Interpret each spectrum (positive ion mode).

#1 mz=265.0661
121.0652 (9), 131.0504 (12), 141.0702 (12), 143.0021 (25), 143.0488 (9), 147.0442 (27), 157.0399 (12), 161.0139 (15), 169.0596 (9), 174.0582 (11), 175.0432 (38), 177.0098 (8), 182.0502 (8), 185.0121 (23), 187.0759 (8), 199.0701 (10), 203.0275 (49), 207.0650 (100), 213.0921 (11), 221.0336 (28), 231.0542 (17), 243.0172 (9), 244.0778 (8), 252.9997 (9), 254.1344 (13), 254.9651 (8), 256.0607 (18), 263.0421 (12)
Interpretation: By mass alone: 141.0702 C11H9+, 121.0652 C8H9O+. Formula: undetermined. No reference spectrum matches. RT 2.8 min.

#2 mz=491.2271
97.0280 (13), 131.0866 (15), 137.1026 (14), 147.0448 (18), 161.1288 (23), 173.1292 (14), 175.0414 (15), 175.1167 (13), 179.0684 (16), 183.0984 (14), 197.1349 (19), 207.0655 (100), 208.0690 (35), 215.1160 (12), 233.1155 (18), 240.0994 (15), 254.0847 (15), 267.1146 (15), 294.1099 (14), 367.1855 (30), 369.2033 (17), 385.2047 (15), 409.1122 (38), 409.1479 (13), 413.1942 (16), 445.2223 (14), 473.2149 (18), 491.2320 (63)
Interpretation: Precursor loses H2O to 473.2149. By mass alone: 173.1292 C8H17N2O2+, 161.1288 C7H17N2O2+. Formula: undetermined. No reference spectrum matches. RT 2.8 min.

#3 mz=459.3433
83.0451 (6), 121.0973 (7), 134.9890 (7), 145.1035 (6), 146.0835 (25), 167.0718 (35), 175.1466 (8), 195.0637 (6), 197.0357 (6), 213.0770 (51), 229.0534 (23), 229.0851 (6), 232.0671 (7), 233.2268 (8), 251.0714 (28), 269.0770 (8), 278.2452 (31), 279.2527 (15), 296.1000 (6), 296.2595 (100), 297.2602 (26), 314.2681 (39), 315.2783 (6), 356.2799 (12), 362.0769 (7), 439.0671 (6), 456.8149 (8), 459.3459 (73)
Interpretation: Best ion formula, uncertain: C24H47N2O6+. This scan alone may not settle the call. RT 2.8 min.

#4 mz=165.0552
84.9605 (7), 102.9701 (14), 125.9767 (6), 136.1217 (5), 142.9873 (7), 143.0636 (3), 144.0000 (19), 147.0450 (100, C9H7O2+ (H2O lost)), 148.0518 (14, C9H8O2+•), 157.0670 (5), 162.0069 (9), 165.0535 (46, C9H9O3+ (precursor))
Interpretation: The ion is C9H9O3+. Class: Cinnamic acids and derivatives. This scan alone may not settle the call. Estimated probability 0.98. RT 2.9 min.

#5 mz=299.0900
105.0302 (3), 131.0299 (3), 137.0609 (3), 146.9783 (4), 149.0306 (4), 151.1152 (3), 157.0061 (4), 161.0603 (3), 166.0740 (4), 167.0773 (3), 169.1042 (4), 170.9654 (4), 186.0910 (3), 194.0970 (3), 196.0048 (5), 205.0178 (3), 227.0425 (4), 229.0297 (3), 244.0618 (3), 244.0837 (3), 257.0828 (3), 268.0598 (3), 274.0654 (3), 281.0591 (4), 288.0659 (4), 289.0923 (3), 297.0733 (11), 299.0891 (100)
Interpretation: Best ion formula, uncertain: C15H16NaO5+. This scan alone may not settle the call. RT 2.9 min.

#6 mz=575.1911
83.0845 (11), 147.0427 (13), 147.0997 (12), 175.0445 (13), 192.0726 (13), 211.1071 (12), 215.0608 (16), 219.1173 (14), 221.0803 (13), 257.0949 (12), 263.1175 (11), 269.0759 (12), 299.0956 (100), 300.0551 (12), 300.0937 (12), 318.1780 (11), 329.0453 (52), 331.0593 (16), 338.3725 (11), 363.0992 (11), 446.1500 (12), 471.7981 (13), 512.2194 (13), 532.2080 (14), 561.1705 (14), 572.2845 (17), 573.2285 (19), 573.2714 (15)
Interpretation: Best ion formula, uncertain: C30H32NaO10+. This scan alone may not settle the call. RT 2.9 min.

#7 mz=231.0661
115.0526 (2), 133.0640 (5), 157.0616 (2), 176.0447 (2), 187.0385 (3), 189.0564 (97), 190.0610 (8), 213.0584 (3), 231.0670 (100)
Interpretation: Best ion formula, uncertain: C13H11O4+. This scan alone may not settle the call. RT 3.0 min.

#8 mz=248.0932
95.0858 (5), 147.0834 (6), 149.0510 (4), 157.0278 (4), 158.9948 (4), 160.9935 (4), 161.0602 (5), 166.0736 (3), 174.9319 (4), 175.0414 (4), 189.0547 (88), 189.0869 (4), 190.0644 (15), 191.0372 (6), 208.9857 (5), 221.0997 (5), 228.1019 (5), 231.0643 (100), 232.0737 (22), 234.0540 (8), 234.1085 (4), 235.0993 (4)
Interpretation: Best ion formula, uncertain: C13H14NO4+. Another ion of the same compound would help confirm this. RT 3.0 min.

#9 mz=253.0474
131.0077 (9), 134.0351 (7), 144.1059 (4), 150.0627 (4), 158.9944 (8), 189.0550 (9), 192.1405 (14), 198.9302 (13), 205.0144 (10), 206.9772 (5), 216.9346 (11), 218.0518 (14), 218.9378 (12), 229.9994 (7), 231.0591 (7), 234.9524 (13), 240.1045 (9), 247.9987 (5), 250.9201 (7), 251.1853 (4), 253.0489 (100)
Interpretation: The ion is C13H10NaO4+. Another ion of the same compound would help confirm this. RT 3.0 min.

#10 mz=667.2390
423.2518 (3), 449.2347 (3), 467.2399 (5, C26H36NaO6+), 507.2806 (3), 509.2458 (8), 510.2556 (3), 525.2847 (4, C29H42NaO7+), 526.2927 (4), 527.2597 (18), 528.2684 (8), 541.2778 (9, C29H42NaO8+), 542.2758 (4), 543.2879 (4), 545.2730 (18, C28H42NaO9+), 546.2670 (3), 559.2865 (6), 565.3098 (4), 567.3086 (5), 569.1643 (5), 569.2195 (6), 569.2736 (85, C30H42NaO9+ (H2O4S lost)), 570.2794 (27), 571.2731 (5), 587.2844 (100, C30H44NaO10+ (SO3 lost)), 588.2910 (17), 589.3027 (4), 605.2841 (3), 665.2897 (3)
Interpretation: Best ion formula, uncertain: C30H44NaO13S+. Another ion of the same compound would help confirm this. Estimated probability 0.57. RT 3.2 min.

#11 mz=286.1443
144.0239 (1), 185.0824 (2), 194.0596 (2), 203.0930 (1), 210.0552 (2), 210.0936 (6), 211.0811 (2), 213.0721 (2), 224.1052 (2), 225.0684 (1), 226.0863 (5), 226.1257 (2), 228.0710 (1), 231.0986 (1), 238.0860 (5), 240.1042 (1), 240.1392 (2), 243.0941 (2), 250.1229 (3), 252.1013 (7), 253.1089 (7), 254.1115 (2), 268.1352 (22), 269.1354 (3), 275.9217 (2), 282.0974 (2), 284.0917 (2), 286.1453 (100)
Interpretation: The ion is C17H20NO3+. This scan alone may not settle the call. RT 3.3 min.

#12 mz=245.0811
115.0506 (6), 128.0621 (11, C10H8+•), 145.0664 (5), 147.0423 (5), 147.9415 (4), 153.0698 (5, C12H9+ (C2H4O4 lost)), 154.0704 (6), 159.0447 (7, C10H7O2+ (C4H6O2 lost)), 163.0379 (5), 166.9931 (7), 171.0520 (7), 175.0401 (100, C10H7O3+ (C4H6O lost)), 176.0255 (5), 181.0671 (5), 184.0540 (6), 189.0154 (5), 191.0249 (9), 199.0395 (6, C12H7O3+ (C2H6O lost)), 199.0752 (15, C13H11O2+ (CH2O2 lost)), 203.0718 (18), 210.1248 (5), 213.0533 (8), 220.0679 (4), 227.0128 (5), 227.0704 (34, C14H11O3+ (H2O lost)), 228.0698 (8), 242.1102 (6), 245.0826 (95, C14H13O4+ (precursor))
Interpretation: Best ion formula, uncertain: C14H13O4+. Class: Coumarins and derivatives. Estimated probability 0.85. RT 3.3 min.

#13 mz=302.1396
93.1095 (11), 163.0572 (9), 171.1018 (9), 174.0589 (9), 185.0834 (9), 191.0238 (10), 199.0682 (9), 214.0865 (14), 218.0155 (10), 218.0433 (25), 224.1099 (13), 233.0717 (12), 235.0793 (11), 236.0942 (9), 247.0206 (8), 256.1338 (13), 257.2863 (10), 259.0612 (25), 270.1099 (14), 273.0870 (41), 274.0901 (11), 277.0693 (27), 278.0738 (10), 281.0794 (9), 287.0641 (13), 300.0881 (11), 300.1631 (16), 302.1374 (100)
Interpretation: Precursor loses CH2O2 to 256.1338. Formula: undetermined. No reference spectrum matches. RT 3.3 min.

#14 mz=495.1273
122.0439 (3), 127.0394 (6, C6H7O3+), 134.0583 (5), 135.1754 (4), 169.1037 (3), 175.0387 (7, C10H7O3+), 219.0720 (3), 221.0686 (3), 229.0891 (4), 234.9708 (3), 237.0731 (4), 239.0900 (4), 247.0947 (4), 258.9336 (4), 259.0603 (100, C14H11O5+), 259.0985 (6), 260.0645 (15), 277.0719 (18, C14H13O6+), 278.0712 (3), 300.0877 (5), 309.0943 (3), 319.0501 (3), 353.2045 (3), 373.0878 (3), 441.6623 (3), 460.1606 (3), 492.2102 (3), 493.1591 (3)
Interpretation: Best ion formula, uncertain: C24H24NaO10+. Estimated probability 0.85. RT 3.3 min.

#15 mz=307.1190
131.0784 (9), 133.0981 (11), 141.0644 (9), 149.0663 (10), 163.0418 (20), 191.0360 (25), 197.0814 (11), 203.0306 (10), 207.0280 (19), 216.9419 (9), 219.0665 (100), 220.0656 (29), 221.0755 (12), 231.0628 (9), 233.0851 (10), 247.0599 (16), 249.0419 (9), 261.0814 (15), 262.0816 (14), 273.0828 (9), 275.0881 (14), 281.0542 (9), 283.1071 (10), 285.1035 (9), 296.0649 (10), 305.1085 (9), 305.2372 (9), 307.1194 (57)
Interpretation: [M+H]+ of C16H18O6; best candidate, uncertain: ethyl 3-[4-(3-ethoxy-3-oxopropanoyl)phenyl]-3-oxopropanoate, CCOC(=O)CC(=O)c1ccc(C(=O)CC(=O)OCC)cc1. RT 3.3 min.

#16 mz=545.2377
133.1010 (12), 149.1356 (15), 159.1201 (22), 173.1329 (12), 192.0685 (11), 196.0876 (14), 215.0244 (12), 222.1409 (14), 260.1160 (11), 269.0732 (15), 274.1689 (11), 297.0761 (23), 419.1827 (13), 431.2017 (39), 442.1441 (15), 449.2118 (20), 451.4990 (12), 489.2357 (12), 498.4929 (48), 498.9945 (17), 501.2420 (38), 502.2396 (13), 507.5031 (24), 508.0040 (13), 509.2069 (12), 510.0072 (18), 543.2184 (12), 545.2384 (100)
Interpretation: By mass alone: 173.1329 C13H17+, 133.1010 C10H13+. Formula: undetermined. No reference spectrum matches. RT 3.3 min.

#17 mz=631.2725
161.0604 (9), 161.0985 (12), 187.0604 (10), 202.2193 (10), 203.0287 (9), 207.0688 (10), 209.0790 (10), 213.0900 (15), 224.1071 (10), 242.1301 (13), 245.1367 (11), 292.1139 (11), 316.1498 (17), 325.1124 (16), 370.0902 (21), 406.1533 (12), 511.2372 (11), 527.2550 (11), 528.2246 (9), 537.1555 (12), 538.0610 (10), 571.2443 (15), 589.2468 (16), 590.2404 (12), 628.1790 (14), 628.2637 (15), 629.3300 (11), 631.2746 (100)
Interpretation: Best ion formula, uncertain: C31H44NaO12+. Another ion of the same compound would help confirm this. RT 3.4 min.

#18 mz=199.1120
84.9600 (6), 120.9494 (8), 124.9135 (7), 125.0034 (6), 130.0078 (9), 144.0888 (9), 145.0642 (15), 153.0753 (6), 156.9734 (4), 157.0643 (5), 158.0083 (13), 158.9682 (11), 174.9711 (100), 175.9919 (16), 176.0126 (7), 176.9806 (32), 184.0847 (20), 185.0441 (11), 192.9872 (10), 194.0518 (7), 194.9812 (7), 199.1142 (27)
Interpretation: Best ion formula, uncertain: C14H15O+. Possibly formed in the source. Much of the strong signal is not assigned to this ion. RT 3.4 min.

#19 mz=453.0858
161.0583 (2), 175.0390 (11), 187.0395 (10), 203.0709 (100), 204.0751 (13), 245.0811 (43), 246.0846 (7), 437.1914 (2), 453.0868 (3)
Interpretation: Tentative formulas, best first: C19H16F3N4O4S+, score 0.30. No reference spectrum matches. RT 3.5 min.

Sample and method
Organism or sample type: Citrus sinensis
Mass spectrometer: maXis 4G
Study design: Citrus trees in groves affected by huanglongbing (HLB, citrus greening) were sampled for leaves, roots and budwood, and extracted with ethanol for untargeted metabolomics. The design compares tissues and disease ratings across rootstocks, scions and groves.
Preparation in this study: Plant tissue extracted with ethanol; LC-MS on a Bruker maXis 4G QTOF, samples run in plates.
Hlb disease rating: 3
Strain: Hamlin
Genotype: rootstock: Swingle
Material: Roots
Title: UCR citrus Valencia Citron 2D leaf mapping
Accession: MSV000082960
